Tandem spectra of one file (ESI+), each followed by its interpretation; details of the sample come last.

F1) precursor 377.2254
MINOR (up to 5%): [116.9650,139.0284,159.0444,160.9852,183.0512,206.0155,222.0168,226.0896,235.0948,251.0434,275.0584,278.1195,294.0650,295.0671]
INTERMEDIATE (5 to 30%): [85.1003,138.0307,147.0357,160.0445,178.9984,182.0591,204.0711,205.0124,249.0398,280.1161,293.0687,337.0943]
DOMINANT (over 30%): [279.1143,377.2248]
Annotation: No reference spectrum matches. No formula scored well. Low-mass fragments fit 85.1003 C6H13+. Retention time: 7.0 min.

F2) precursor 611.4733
MINOR (up to 5%): [87.0417,113.1313,125.1315 [C9H17+],127.1463,134.0878,141.1629 [C10H21+],178.1152,198.2267,241.2508,303.2021,309.1887,310.1982,327.1932,523.4259]
INTERMEDIATE (5 to 30%): [85.0998,99.1135,117.0905 [C6H13O2+],161.1169 [C8H17O3+],197.2260 [C14H29+],221.1387 [C10H21O5+],265.1630 [C12H25O6+],285.2784 [C18H37O2+],329.3051 [C20H41O3+],415.2548 [C18H39O10+]]
DOMINANT (over 30%): [89.0588 [C4H9O2+],133.0849 [C6H13O3+],177.1100,611.4722 [C32H67O10+ (precursor)]]
Annotation: Likely CCCCCCCCCCCCCCOCCOCCOCCOCCOCCOCCOCCOCCOCCO or a close isomer (C32H66O10, [M+H]+). Likely class: Organooxygen compounds. Estimated probability 0.71. Retention time: 7.1 min.
Structure candidates for C32H66O10 [M+H]+, most likely first: CCCCCCCCCCCCCCOCCOCCOCCOCCOCCOCCOCCOCCOCCO: 0.71; something else: 0.29

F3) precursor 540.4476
MINOR (up to 5%): [90.0648,127.1469,204.0710,239.1474,503.2584,538.4076]
INTERMEDIATE (5 to 30%): [85.1014 [C6H13+],89.0593,133.0849,177.1129,221.1362,285.2810,327.1987,329.3027,479.3947 [C26H55O7+ (C2H7NO lost)],524.4243,525.4261]
DOMINANT (over 30%): [523.4216 [C28H59O8+ (NH3 lost)],540.4463 [C28H62NO8+ (precursor)]]
Annotation: Best ion formula, uncertain: C28H62NO8+. This scan alone may not settle the call. Estimated probability 0.73. Retention time: 7.1 min.
Structure candidates for C28H58O8 [M+NH4]+, most likely first: CCCCCCCCCCCCCCOCCOCCOCCOCCOCCOCCOCCO: 0.24; something else: 0.76

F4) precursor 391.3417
MINOR (up to 5%): [97.1001,113.1334,117.0924,127.1470 [C9H19+],134.0871,155.1777,241.2530,286.2806,347.3171]
INTERMEDIATE (5 to 30%): [85.1011 [C6H13+],99.1157 [C7H15+],107.0691,141.1644 [C10H21+],151.0952,177.1121,196.1292,197.2284,285.2810]
DOMINANT (over 30%): [89.0592,133.0849,195.1213,391.3405 [C22H47O5+ (precursor)]]
Annotation: C22H47O5+; most likely C22H46O5 as [M+H]+. No structure assigned. This scan alone may not settle the call. Estimated probability 0.77. Retention time: 7.2 min.
Structure candidates for C22H46O5 [M+H]+, most likely first: 2-[2-[2-(2-tetradecoxyethoxy)ethoxy]ethoxy]ethanol, CCCCCCCCCCCCCCOCCOCCOCCOCCO: 0.27; 2-[2-[2-(2-tetradecan-6-yloxyethoxy)ethoxy]ethoxy]ethanol, CCCCCCCCC(CCCCC)OCCOCCOCCOCCO: 0.05; 1-[2-[2-[2-(2-hexoxyethoxy)ethoxy]ethoxy]ethoxy]octane, CCCCCCCCOCCOCCOCCOCCOCCCCCC: 0.05; 1-[2-[2-[2-(2-heptoxyethoxy)ethoxy]ethoxy]ethoxy]heptane, CCCCCCCOCCOCCOCCOCCOCCCCCCC: 0.04; 2-[2-[2-(2-tetradecan-4-yloxyethoxy)ethoxy]ethoxy]ethanol, CCCCCCCCCCC(CCC)OCCOCCOCCOCCO: 0.03; something else: 0.56

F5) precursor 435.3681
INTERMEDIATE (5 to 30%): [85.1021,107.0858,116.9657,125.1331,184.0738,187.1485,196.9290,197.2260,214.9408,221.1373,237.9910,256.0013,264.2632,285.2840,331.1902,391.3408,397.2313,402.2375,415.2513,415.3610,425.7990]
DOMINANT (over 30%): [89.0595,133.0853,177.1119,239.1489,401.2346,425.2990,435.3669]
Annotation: C24H51O6+; most likely C24H50O6 as [M+H]+. No structure assigned. Retention time: 7.2 min.

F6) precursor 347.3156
MINOR (up to 5%): [115.9550,120.0985,142.9767,182.1092,316.1764,345.1706]
INTERMEDIATE (5 to 30%): [81.0349,85.1011 [C6H13+],88.0468,96.0866,99.0815,99.1128,107.0680,125.1290,127.1469 [C9H19+],134.0569,141.1652,152.0950,197.2286,212.0103,259.0449,289.1291,320.0384,328.6667,345.2678]
DOMINANT (over 30%): [89.0594,133.0847,151.0950]
Annotation: C20H43O4+; most likely C20H42O4 as [M+H]+. No structure assigned. Likely class: Organooxygen compounds. Estimated probability 0.89. Retention time: 7.2 min.
Structure candidates for C20H42O4 [M+H]+, most likely first: 2-[2-(2-tetradecoxyethoxy)ethoxy]ethanol, CCCCCCCCCCCCCCOCCOCCOCCO: 0.39; something else: 0.61

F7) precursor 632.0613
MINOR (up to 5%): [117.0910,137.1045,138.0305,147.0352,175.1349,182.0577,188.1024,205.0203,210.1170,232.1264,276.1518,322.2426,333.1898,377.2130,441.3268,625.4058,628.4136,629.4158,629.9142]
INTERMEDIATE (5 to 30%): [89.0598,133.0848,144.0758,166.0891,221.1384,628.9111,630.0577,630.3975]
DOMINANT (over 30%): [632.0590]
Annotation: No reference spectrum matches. No formula scored well. Low-mass fragments fit 144.0758 C5H10N3O2+, 117.0910 C6H13O2+, 89.0598 C4H9O2+. Often a marker: 89.0598 (polyethylene glycol unit); isomers are possible. Retention time: 7.2 min.

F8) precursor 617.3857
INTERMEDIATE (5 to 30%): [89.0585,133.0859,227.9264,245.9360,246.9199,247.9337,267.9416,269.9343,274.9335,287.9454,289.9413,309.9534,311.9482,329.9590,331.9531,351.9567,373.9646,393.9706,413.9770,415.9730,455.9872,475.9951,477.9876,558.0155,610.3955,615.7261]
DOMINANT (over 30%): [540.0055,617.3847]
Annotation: Best ion formula, uncertain: C30H58NaO11+. This spectrum alone may not be enough to confirm it. Retention time: 7.2 min.

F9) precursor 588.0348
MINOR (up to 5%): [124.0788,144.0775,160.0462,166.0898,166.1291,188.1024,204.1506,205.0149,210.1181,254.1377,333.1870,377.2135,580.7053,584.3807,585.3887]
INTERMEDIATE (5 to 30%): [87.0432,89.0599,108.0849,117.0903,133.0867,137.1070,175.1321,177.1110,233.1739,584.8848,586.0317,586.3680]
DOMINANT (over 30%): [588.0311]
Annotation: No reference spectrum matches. No formula scored well. Low-mass fragments fit 137.1070 C8H13N2+, 89.0599 C4H9O2+, 87.0432 C4H7O2+. Often a marker: 89.0599 (polyethylene glycol unit); isomers are possible. Retention time: 7.2 min.

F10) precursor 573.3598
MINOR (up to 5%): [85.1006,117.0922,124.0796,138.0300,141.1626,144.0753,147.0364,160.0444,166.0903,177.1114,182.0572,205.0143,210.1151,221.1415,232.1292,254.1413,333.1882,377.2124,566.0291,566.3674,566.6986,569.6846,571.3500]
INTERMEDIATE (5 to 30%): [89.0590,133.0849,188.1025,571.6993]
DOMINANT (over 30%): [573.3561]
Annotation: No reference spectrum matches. No formula scored well. Low-mass fragments fit 89.0590 C4H9O2+, 85.1006 C6H13+. Often a marker: 89.0590 (polyethylene glycol unit); isomers are possible. Retention time: 7.3 min.

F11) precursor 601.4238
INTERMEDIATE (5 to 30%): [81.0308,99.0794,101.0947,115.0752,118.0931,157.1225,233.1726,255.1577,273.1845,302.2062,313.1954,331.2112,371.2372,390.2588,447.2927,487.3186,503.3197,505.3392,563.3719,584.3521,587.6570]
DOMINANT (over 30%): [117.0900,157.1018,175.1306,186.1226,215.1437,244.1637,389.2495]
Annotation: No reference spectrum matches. No formula scored well. Low-mass fragments fit 157.1225 C9H17O2+, 115.0752 C6H11O2+. Retention time: 7.3 min.

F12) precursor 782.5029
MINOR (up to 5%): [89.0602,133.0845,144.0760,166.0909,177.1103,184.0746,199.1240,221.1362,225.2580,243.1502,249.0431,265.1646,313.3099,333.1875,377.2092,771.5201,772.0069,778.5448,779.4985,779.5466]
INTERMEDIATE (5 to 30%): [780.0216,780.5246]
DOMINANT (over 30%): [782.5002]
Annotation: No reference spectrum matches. No formula scored well. Low-mass fragments fit 144.0760 C5H10N3O2+, 89.0602 C4H9O2+. Often a marker: 89.0602 (polyethylene glycol unit); isomers are possible. Retention time: 7.3 min.

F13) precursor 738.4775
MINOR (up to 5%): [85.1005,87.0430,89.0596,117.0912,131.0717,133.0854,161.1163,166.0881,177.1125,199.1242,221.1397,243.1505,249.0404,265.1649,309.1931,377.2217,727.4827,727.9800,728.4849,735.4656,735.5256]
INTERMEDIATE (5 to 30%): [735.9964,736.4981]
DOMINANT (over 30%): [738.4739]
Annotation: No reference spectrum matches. No formula scored well. Low-mass fragments fit 89.0596 C4H9O2+, 85.1005 C6H13+. Often a marker: 89.0596 (polyethylene glycol unit); isomers are possible. Retention time: 7.3 min.

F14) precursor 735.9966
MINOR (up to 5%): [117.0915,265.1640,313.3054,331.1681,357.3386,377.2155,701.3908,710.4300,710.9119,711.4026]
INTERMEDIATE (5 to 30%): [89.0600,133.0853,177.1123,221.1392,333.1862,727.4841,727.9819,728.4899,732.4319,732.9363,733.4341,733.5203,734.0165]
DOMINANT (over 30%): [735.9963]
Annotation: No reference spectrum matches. No formula scored well. Low-mass fragments fit 117.0915 C6H13O2+, 89.0600 C4H9O2+. Often a marker: 89.0600 (polyethylene glycol unit); isomers are possible. Retention time: 7.3 min.

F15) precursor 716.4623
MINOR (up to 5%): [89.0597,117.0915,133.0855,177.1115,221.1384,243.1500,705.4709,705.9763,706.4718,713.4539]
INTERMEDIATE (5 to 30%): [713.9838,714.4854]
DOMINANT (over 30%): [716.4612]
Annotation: Best ion formula, uncertain: C34H70NO12S+. This scan alone may not settle the call. Retention time: 7.4 min.
